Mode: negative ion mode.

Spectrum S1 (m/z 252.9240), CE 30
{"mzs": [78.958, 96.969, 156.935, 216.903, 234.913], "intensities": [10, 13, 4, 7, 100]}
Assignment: Likely inorganic or metal-containing ion. Estimated probability 0.80. RT = 11.6 min

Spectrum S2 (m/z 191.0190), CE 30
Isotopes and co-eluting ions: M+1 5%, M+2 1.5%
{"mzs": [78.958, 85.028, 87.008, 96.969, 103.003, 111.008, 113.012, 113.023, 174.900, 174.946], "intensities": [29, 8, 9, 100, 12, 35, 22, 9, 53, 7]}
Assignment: Ion formula C6H7O7-; adduct and structure open. Much of the strong signal is not assigned to this ion. RT = 11.7 min

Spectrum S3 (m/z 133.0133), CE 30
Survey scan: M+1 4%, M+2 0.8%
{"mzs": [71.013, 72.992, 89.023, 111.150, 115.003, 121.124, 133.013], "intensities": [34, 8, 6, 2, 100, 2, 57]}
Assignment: Likely Malic acid, O=C(O)CC(O)C(=O)O or a close isomer (C4H6O5, [M-H]-). Estimated probability 0.82. RT = 11.5 min.
Peak formulas, by exact mass: 133.013 precursor; 115.003 C4H3O4-; 89.023 C3H5O3-; 72.992 C2HO3-; 71.013 C3H3O2-
Possible structures for C4H6O5 [M-H]- (probability): Malic acid, O=C(O)CC(O)C(=O)O: 36%; 2,3-dihydroxy-4-oxobutanoic acid, O=CC(O)C(O)C(=O)O: 9%; 2,4,4-trihydroxybut-3-enoic acid, O=C(O)C(O)C=C(O)O: 8%; 3,4,4-trihydroxybut-2-enoic acid, O=C(O)C=C(O)C(O)O: 4%; other: 43%

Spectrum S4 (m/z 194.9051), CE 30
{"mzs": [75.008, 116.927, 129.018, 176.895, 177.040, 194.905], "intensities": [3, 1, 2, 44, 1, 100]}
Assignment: Likely inorganic or metal-containing ion. This scan alone may not settle the call. Estimated probability 0.78. RT = 11.6 min

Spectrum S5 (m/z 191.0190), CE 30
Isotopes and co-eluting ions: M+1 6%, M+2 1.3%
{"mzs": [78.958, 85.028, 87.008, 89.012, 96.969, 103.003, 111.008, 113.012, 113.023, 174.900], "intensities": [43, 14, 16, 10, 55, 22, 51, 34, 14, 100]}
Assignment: Ion formula C6H7O7-; adduct and structure open. Much of the strong signal is not assigned to this ion. RT = 11.6 min

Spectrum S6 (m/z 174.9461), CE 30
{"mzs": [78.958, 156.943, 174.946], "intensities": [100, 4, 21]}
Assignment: Likely inorganic or metal-containing ion. Estimated probability 0.80. RT = 11.6 min

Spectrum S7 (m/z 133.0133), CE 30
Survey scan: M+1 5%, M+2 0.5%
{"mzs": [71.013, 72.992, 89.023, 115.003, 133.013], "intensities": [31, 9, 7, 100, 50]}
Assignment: Likely Malic acid, O=C(O)CC(O)C(=O)O or a close isomer (C4H6O5, [M-H]-). Estimated probability 0.82. RT = 11.7 min.
Peak formulas, by exact mass: 133.013 precursor; 115.003 C4H3O4-; 89.023 C3H5O3-; 72.992 C2HO3-; 71.013 C3H3O2-
Possible structures for C4H6O5 [M-H]- (probability): Malic acid, O=C(O)CC(O)C(=O)O: 36%; 2,3-dihydroxy-4-oxobutanoic acid, O=CC(O)C(O)C(=O)O: 9%; 2,4,4-trihydroxybut-3-enoic acid, O=C(O)C(O)C=C(O)O: 8%; 3,4,4-trihydroxybut-2-enoic acid, O=C(O)C=C(O)C(O)O: 4%; other: 43%

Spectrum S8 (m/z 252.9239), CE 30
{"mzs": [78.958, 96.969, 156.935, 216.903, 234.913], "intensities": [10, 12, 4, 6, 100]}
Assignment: Likely inorganic or metal-containing ion. Estimated probability 0.80. RT = 11.6 min

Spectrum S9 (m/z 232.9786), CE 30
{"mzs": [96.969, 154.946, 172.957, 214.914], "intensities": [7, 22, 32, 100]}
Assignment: Likely inorganic or metal-containing ion. Estimated probability 0.80. The spectrum may be mixed. RT = 11.8 min

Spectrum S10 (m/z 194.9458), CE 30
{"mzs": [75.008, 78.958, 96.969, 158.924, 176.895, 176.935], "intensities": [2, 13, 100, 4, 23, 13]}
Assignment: Likely inorganic or metal-containing ion. Estimated probability 0.80. RT = 11.7 min

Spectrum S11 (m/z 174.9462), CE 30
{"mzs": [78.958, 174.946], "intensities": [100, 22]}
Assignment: Likely inorganic or metal-containing ion. Estimated probability 0.80. RT = 11.6 min

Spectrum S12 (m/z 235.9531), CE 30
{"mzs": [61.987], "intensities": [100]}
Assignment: Likely inorganic or metal-containing ion. This scan alone may not settle the call. Estimated probability 0.78. RT = 11.5 min

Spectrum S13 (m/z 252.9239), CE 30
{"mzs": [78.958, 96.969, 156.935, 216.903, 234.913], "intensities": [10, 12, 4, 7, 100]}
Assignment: Likely inorganic or metal-containing ion. Estimated probability 0.80. RT = 11.8 min

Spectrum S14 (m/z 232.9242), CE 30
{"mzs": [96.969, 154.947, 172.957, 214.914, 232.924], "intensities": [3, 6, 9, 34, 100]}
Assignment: Likely inorganic or metal-containing ion. Estimated probability 0.80. RT = 11.8 min

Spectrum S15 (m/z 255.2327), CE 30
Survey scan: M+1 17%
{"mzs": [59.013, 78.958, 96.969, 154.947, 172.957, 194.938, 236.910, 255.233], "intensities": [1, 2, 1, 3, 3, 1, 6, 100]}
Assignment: Ion formula probably C16H31O2-. RT = 11.8 min

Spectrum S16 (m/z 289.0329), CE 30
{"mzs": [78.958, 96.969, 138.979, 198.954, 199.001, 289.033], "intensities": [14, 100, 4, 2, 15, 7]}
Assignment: [M-H]- of C7H15O10P; best candidate, uncertain: Sedoheptulose 7-phosphate, O=C(CO)C(O)C(O)C(O)C(O)COP(=O)(O)O. Likely class: Organooxygen compounds. Estimated probability 0.55. RT = 11.6 min.
Peak formulas, by exact mass: 289.033 precursor; 199.001 C4H8O7P-; 138.979 C2H4O5P-; 96.969 H2O4P-; 78.958 O3P-
Possible structures for C7H15O10P [M-H]- (probability): Sedoheptulose 7-phosphate, O=C(CO)C(O)C(O)C(O)C(O)COP(=O)(O)O: 55%; O=P(O)(O)OCC1OC(O)(CO)C(O)C(O)C1O: 5%; other: 40%

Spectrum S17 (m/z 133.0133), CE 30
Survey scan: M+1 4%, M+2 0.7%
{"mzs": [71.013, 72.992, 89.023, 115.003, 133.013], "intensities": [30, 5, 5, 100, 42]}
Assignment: Likely Malic acid, O=C(O)CC(O)C(=O)O or a close isomer (C4H6O5, [M-H]-). Estimated probability 0.82. RT = 11.7 min.
Peak formulas, by exact mass: 133.013 precursor; 115.003 C4H3O4-; 89.023 C3H5O3-; 72.992 C2HO3-; 71.013 C3H3O2-
Possible structures for C4H6O5 [M-H]- (probability): Malic acid, O=C(O)CC(O)C(=O)O: 36%; 2,3-dihydroxy-4-oxobutanoic acid, O=CC(O)C(O)C(=O)O: 9%; 2,4,4-trihydroxybut-3-enoic acid, O=C(O)C(O)C=C(O)O: 8%; 3,4,4-trihydroxybut-2-enoic acid, O=C(O)C=C(O)C(O)O: 4%; other: 43%

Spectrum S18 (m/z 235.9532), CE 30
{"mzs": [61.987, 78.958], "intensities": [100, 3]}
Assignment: Likely inorganic or metal-containing ion. This scan alone may not settle the call. Estimated probability 0.78. RT = 11.8 min

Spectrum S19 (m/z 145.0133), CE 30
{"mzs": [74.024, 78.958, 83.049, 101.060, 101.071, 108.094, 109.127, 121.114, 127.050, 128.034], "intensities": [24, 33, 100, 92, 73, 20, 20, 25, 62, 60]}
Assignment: Ion formula C5H5O5-; adduct and structure open. Much of the strong signal is not assigned to this ion. The spectrum may be mixed. RT = 11.5 min

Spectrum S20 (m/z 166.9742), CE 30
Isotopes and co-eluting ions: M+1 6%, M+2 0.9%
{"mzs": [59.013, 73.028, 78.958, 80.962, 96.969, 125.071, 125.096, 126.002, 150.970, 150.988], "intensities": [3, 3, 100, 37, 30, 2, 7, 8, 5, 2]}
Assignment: Likely inorganic or metal-containing ion. Estimated probability 0.80. RT = 11.6 min

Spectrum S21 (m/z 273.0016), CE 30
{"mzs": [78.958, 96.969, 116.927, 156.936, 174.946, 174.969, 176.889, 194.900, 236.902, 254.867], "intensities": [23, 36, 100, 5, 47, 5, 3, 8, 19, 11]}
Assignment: C6H10O10P-; most likely C6H11O10P as [M-H]-. No structure assigned. Much of the strong signal is not assigned to this ion. The spectrum may be mixed. RT = 11.7 min

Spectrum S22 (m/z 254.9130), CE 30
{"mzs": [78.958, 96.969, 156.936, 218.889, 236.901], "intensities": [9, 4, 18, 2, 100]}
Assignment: Likely inorganic or metal-containing ion. Estimated probability 0.80. RT = 11.7 min

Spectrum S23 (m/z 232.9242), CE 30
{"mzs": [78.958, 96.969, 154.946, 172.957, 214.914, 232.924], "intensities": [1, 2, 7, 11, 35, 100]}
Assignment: Likely inorganic or metal-containing ion. Estimated probability 0.80. RT = 11.7 min

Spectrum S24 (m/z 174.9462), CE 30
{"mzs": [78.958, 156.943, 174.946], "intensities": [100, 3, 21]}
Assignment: Likely inorganic or metal-containing ion. Estimated probability 0.80. RT = 11.7 min

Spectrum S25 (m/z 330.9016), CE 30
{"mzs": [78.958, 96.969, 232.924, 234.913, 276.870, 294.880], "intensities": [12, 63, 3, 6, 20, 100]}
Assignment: Likely inorganic or metal-containing ion. Estimated probability 0.80. RT = 11.8 min

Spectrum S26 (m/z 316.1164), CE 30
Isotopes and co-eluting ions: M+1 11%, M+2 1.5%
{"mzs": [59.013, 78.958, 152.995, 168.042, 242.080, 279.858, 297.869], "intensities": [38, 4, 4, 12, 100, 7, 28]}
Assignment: Ion formula probably C10H23NO8P-. The call may need more than this one scan. RT = 11.6 min

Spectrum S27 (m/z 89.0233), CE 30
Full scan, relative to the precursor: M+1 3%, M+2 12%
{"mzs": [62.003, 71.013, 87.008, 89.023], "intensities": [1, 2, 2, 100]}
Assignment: C3H5O3-; most likely C3H6O3 as [M-H]-. No structure assigned. RT = 11.5 min

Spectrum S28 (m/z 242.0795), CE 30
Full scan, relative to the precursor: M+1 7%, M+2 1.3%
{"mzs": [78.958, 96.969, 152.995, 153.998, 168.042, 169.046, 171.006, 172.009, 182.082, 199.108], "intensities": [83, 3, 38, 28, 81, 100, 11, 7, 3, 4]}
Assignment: Ion formula C7H17NO6P-; adduct and structure open. Estimated probability 1.00. RT = 11.7 min.
Peak formulas, by exact mass: 171.006 C3H8O6P-; 168.042 C4H11NO4P-; 152.995 C3H6O5P-; 78.958 O3P-

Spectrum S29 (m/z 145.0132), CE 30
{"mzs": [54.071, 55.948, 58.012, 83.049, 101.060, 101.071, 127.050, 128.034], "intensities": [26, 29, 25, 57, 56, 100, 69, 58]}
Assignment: Ion formula probably C5H5O5-. This scan alone may not settle the call. Much of the strong signal is not assigned to this ion. The spectrum may be mixed. RT = 11.7 min

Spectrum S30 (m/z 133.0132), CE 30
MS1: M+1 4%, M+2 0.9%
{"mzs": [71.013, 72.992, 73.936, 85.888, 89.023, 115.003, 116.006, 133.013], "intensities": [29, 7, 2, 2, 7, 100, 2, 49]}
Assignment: Likely Malic acid, O=C(O)CC(O)C(=O)O or a close isomer (C4H6O5, [M-H]-). Estimated probability 0.82. RT = 11.6 min.
Peak formulas, by exact mass: 133.013 precursor; 115.003 C4H3O4-; 89.023 C3H5O3-; 72.992 C2HO3-; 71.013 C3H3O2-
Possible structures for C4H6O5 [M-H]- (probability): Malic acid, O=C(O)CC(O)C(=O)O: 36%; 2,3-dihydroxy-4-oxobutanoic acid, O=CC(O)C(O)C(=O)O: 9%; 2,4,4-trihydroxybut-3-enoic acid, O=C(O)C(O)C=C(O)O: 8%; 3,4,4-trihydroxybut-2-enoic acid, O=C(O)C=C(O)C(O)O: 4%; other: 43%

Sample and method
Species: Mus musculus
Instrument: Thermo Q Exactive HF-X Orbitrap
Preparation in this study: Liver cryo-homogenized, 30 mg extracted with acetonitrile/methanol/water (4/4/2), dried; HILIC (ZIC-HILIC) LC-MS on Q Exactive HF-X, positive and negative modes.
Method: HILIC negative mode
Treatment: fed (control)
Material: Liver
Genotype: wild type
Extract: acetonitrile/methanol/water 4/4/2
Data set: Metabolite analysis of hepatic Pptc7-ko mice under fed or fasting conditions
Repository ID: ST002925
